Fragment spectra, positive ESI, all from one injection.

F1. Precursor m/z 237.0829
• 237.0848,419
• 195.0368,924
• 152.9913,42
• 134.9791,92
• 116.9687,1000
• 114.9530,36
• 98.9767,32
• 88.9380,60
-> Probably not a sample metabolite as such: calcium adduct ion, CaC8H21O3S+. tR 7.6 min.

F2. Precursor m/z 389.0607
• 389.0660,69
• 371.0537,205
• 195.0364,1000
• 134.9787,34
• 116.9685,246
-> Possibly a dimer of the ion at 195.0364. Formula: undetermined. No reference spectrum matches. tR 7.6 min.

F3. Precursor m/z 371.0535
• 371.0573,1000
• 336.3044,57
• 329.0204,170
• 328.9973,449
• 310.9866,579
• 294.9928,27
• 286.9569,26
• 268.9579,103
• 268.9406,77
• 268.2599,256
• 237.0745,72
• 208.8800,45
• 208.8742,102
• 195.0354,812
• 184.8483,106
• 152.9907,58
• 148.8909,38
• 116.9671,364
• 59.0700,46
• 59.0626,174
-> Likely metal adduct ion. A better scan would help confirm this. tR 7.7 min.

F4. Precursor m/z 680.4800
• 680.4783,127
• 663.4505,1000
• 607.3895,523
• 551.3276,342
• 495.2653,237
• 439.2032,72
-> [M+NH4]+ of C42H63O4P; probably Tris(2,4-di-tert-butylphenyl)phosphate, CC(C)(C)c1ccc(OP(=O)(Oc2ccc(C(C)(C)C)cc2C(C)(C)C)Oc2ccc(C(C)(C)C)cc2C(C)(C)C)c(C(C)(C)C)c1 or a near isomer. tR 7.7 min.
Candidates for C42H63O4P [M+NH4]+, with the chance of each: Tris(2,4-di-tert-butylphenyl)phosphate, CC(C)(C)c1ccc(OP(=O)(Oc2ccc(C(C)(C)C)cc2C(C)(C)C)Oc2ccc(C(C)(C)C)cc2C(C)(C)C)c(C(C)(C)C)c1 0.36; tris(3,5-ditert-butylphenyl) phosphate, CC(C)(C)c1cc(OP(=O)(Oc2cc(C(C)(C)C)cc(C(C)(C)C)c2)Oc2cc(C(C)(C)C)cc(C(C)(C)C)c2)cc(C(C)(C)C)c1 0.04; none of these 0.60
Peak formulas, by exact mass: 439.2032 C26H32O4P+; 495.2653 C30H40O4P+; 551.3276 C34H48O4P+; 607.3895 C38H56O4P+ (C4H11N lost); 663.4505 C42H64O4P+ (NH3 lost); 680.4783 precursor

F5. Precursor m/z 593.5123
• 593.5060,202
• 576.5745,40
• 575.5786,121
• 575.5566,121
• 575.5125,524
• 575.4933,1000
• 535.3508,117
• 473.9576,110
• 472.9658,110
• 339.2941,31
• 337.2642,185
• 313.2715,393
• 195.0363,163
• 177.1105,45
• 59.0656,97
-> The ion is C37H69O5+. A better scan would help confirm this. tR 7.7 min.

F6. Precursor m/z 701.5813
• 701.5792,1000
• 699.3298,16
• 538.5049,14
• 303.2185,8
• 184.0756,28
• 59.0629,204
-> Tentative composition C43H77N2O5+. This ion alone may not settle the call. tR 7.7 min.

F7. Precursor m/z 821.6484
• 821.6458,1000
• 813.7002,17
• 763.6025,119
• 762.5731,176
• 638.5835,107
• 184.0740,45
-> Probably SM 41:2;O2, C46H91N2O6P, as [M+Na]+. tR 7.8 min.
Peak formulas, by exact mass: 762.5731 C43H82NNaO6P+ (C3H9N lost); 763.6025 C44H85NaO6P+ (C2H6N2 lost); 821.6458 precursor

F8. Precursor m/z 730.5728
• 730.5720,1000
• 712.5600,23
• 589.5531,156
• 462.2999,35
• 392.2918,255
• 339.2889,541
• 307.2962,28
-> A weak lead: PE O-36:2, C41H80NO7P, [M+H]+. tR 7.8 min.
Peak formulas, by exact mass: 339.2889 C21H39O3+; 392.2918 C20H43NO4P+; 462.2999 C23H45NO6P+; 589.5531 C39H73O3+; 712.5600 C41H79NO6P+ (H2O lost); 730.5720 precursor

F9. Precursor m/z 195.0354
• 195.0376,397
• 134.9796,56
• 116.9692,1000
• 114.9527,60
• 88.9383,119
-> Likely inorganic or metal-containing ion. tR 8.0 min.

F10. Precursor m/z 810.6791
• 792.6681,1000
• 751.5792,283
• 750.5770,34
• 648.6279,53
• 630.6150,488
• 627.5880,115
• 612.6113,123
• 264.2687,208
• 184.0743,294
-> A weak lead: HexCer 42:2;O2, C48H91NO8, [M+H]+. tR 8.0 min.
Peak formulas, by exact mass: 184.0743 C9H12O4+•; 264.2687 C18H34N+; 612.6113 C42H78NO+; 630.6150 C42H80NO2+; 648.6279 C42H82NO3+; 792.6681 C48H90NO7+ (H2O lost)

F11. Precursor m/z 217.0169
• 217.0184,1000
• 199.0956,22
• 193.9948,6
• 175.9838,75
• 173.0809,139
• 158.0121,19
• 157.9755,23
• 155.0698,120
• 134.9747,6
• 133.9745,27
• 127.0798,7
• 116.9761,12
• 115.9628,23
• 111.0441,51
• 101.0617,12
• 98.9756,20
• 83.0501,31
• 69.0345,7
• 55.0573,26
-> Small ions: 83.0501 C5H7O+, 69.0345 C4H5O+. Formula: undetermined. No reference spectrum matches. tR 8.0 min.

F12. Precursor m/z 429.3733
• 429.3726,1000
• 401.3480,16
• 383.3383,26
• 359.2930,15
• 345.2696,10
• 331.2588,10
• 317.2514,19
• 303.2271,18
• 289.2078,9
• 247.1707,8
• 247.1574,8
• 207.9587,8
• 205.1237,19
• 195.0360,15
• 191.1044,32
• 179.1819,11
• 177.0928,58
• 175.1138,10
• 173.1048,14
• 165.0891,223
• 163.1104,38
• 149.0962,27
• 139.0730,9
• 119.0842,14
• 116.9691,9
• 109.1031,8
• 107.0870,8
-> The ion is C29H49O2+. A better scan would help confirm this. tR 8.1 min.

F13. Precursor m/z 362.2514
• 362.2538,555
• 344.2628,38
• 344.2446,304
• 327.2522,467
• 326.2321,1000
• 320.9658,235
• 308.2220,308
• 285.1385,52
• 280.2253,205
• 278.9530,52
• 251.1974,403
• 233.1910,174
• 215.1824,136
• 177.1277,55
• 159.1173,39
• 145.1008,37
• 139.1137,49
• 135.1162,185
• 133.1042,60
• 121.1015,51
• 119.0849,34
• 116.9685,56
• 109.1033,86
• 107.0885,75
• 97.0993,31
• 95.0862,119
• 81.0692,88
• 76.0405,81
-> Ion C18H36NO6+, likely [M+H]+ of C18H35NO6; structure open. A better scan would help confirm this. tR 8.1 min.
Candidates for C18H35NO6 [M+H]+, with the chance of each: O=C(O)CNC(=O)CCCCCCCC(O)C(O)CCCCCCO (in silico) 0.17; none of these 0.83
Peak formulas, by exact mass: 76.0405 C2H6NO2+; 81.0692 C6H9+; 95.0862 C7H11+; 121.1015 C9H13+; 135.1162 C10H15+; 177.1277 C12H17O+; 233.1910 C16H25O+; 308.2220 C18H30NO3+ (3 H2O lost); 326.2321 C18H32NO4+ (2 H2O lost); 344.2446 C18H34NO5+ (H2O lost); 362.2538 precursor

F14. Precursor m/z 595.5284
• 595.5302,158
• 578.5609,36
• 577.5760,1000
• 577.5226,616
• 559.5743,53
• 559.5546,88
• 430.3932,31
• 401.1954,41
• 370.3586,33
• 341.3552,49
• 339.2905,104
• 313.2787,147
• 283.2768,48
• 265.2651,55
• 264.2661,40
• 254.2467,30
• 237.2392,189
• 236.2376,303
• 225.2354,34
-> Tentative composition C37H71O5+. This ion alone may not settle the call. Some main peaks are unassigned, so the spectrum may be mixed. tR 8.1 min.

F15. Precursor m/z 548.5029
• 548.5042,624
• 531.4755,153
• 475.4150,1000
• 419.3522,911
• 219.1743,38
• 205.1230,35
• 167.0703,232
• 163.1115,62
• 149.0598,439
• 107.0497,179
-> [M+NH4]+ of C35H62O3; probably Irganox 1076, CCCCCCCCCCCCCCCCCCOC(=O)CCc1cc(C(C)(C)C)c(O)c(C(C)(C)C)c1 or a near isomer. tR 8.2 min.
Candidates for C35H62O3 [M+NH4]+, with the chance of each: Irganox 1076, CCCCCCCCCCCCCCCCCCOC(=O)CCc1cc(C(C)(C)C)c(O)c(C(C)(C)C)c1 0.77; octadecyl 3-(2,3-ditert-butyl-4-hydroxyphenyl)propanoate, CCCCCCCCCCCCCCCCCCOC(=O)CCc1ccc(O)c(C(C)(C)C)c1C(C)(C)C 0.03; none of these 0.20
Peak formulas, by exact mass: 107.0497 C7H7O+; 149.0598 C9H9O2+; 163.1115 C11H15O+; 167.0703 C9H11O3+; 419.3522 C27H47O3+; 475.4150 C31H55O3+ (C4H11N lost); 531.4755 C35H63O3+ (NH3 lost); 548.5042 precursor

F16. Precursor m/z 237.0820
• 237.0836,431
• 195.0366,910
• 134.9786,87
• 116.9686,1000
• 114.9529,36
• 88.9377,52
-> Probably not a sample metabolite as such: calcium adduct ion, CaC8H21O3S+. tR 8.3 min.

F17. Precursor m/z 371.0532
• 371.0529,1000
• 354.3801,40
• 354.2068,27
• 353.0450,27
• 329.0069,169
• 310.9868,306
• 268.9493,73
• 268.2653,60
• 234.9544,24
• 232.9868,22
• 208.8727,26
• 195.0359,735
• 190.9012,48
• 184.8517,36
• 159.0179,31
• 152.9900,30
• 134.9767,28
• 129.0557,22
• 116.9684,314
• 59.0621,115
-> Likely metal adduct ion. A better scan would help confirm this. tR 8.3 min.

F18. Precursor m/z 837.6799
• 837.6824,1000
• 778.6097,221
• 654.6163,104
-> Probably SM 42:1;O2, C47H95N2O6P, as [M+Na]+. tR 8.4 min.
Peak formulas, by exact mass: 778.6097 C44H86NNaO6P+ (C3H9N lost); 837.6824 precursor

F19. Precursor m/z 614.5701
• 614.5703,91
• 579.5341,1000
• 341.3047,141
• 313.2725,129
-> Ion C37H76NO5+, likely [M+NH4]+ of C37H72O5; structure open. tR 8.5 min.
Peak formulas, by exact mass: 313.2725 C19H37O3+; 341.3047 C21H41O3+; 579.5341 C37H71O4+ (H2O + NH3 lost); 614.5703 precursor

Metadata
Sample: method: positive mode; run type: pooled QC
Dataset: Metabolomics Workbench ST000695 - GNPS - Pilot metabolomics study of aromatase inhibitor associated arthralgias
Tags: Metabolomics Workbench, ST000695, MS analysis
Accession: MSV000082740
